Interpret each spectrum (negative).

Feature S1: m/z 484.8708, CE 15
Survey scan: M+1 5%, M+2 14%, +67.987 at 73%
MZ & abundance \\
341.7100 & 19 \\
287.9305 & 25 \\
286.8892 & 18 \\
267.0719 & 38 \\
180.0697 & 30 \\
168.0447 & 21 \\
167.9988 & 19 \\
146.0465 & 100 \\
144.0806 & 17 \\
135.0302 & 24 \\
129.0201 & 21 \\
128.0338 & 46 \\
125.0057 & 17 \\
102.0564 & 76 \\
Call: Formula: undetermined. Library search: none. Retention time: 42 s.

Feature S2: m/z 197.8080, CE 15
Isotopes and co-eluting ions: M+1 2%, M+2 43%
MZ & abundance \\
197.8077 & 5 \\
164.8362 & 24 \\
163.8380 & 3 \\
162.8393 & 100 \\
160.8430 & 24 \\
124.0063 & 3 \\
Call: Reads as inorganic or metal-containing ion. (p = 0.80). Retention time: 45 s.

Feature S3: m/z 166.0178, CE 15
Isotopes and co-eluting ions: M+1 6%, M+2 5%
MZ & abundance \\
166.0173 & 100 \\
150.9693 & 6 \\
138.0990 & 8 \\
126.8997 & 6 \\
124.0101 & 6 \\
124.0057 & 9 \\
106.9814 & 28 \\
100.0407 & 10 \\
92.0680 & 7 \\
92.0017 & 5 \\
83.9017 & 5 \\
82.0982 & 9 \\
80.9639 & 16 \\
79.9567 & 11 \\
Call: [M-H]- of C4H9NO4S; best candidate, uncertain: N-Acetyltaurine, CC(=O)NCCS(=O)(=O)O. Retention time: 47 s.

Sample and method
Acquired on: Waters SYNAPT G2-S
